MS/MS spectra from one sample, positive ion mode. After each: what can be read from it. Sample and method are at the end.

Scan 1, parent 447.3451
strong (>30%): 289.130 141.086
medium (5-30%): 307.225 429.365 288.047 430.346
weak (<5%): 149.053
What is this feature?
Tentative composition C28H47O4+. Much of the strong signal is not assigned to this ion. Observed at 75.5 min.

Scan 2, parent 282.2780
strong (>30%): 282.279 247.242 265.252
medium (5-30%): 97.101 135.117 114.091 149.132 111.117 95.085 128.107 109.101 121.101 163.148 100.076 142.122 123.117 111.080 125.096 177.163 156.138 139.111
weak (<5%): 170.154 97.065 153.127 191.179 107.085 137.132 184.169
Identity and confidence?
Tentatively the lipid FA 18:1 amide (C18H35NO, [M+H]+). Observed at 75.5 min.
Peaks:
  95.085: C7H11+
  97.065: C6H9O+
  97.101: C7H13+
  100.076: C5H10NO+
  107.085: C8H11+
  109.101: C8H13+
  111.080: C7H11O+
  111.117: C8H15+
  114.091: C6H12NO+
  121.101: C9H13+
  123.117: C9H15+
  125.096: C8H13O+
  128.107: C7H14NO+
  135.117: C10H15+
  137.132: C10H17+
  139.111: C9H15O+
  142.122: C8H16NO+
  149.132: C11H17+
  153.127: C10H17O+
  156.138: C9H18NO+
  170.154: C10H20NO+
  184.169: C11H22NO+ (C7H14 lost)
  247.242: C18H31+ (H2O + NH3 lost)
  265.252: C18H33O+ (NH3 lost)
  282.279: C18H36NO+ (precursor)

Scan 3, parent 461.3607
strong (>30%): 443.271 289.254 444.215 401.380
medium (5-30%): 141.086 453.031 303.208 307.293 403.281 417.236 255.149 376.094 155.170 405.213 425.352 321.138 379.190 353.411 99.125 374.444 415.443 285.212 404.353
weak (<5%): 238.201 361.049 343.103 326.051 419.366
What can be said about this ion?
Ion formula C29H49O4+; adduct and structure open. This scan alone may not settle the call. Observed at 76.5 min.

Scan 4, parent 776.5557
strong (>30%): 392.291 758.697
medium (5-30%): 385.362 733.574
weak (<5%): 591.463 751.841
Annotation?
Tentatively the lipid PE 40:5 (C45H80NO8P, [M+H-H2O]+). This scan alone may not settle the call. Observed at 75.6 min.
Peaks:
  392.291: C20H43NO4P+

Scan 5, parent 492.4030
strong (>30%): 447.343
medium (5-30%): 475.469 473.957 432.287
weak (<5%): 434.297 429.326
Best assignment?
Tentative composition C30H54NO4+. This scan alone may not settle the call. Observed at 75.9 min.

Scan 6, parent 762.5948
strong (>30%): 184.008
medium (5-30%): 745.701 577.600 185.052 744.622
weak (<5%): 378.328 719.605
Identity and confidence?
Tentative composition C42H85NO8P+. This scan alone may not settle the call. Observed at 76.5 min.

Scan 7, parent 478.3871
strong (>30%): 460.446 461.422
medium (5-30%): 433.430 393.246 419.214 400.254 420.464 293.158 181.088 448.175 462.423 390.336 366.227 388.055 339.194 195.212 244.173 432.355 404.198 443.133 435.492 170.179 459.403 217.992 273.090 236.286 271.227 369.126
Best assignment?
Tentative composition C29H52NO4+. Much of the strong signal is not assigned to this ion. Observed at 75.8 min.

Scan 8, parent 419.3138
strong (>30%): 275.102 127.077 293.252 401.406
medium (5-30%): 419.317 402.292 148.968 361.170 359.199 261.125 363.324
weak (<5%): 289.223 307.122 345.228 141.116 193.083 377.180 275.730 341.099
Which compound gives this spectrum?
Tentative composition C26H43O4+. This scan alone may not settle the call. Much of the strong signal is not assigned to this ion. Observed at 76.3 min.

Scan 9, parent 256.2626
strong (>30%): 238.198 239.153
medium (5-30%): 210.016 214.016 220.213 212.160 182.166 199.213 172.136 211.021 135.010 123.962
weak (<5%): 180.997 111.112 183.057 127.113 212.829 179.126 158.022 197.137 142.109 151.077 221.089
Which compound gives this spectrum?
Tentative composition C16H34NO+. This scan alone may not settle the call. Observed at 76.3 min.

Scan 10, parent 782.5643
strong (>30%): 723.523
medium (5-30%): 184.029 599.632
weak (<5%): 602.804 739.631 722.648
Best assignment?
Tentative composition C42H82NNaO8P+. This scan alone may not settle the call. Observed at 75.7 min.

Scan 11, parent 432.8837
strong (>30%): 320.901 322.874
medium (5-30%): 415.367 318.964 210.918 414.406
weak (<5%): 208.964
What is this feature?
Reads as inorganic or metal-containing ion. This scan alone may not settle the call. Observed at 76.1 min.

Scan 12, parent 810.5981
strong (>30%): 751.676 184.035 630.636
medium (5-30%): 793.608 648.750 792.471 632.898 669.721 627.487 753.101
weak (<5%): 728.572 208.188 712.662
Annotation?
Tentative composition C46H85NO8P+. Observed at 75.7 min.

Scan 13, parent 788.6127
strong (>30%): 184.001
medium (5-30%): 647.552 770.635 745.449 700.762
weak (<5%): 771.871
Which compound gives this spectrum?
Tentative composition C44H87NO8P+. Observed at 75.9 min.

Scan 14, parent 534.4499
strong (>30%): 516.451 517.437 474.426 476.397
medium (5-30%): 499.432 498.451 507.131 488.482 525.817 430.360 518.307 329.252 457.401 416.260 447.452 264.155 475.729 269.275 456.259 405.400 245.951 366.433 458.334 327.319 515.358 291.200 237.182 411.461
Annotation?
Tentative composition C33H60NO4+. This scan alone may not settle the call. Observed at 76.1 min.

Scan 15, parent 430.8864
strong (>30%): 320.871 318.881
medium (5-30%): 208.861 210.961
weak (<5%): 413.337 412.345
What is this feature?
Reads as inorganic or metal-containing ion. This scan alone may not settle the call. Observed at 75.5 min.

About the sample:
Source: Mus musculus
Acquired on: LTQ Orbitrap Velos
Treatment: West Nile virus E218A mutant
Extract: MPLEx chloroform/methanol, lipid phase
Strain: C57BL/6J
Method: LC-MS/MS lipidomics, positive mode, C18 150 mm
Time: 4 days
Material: brain cortex
Data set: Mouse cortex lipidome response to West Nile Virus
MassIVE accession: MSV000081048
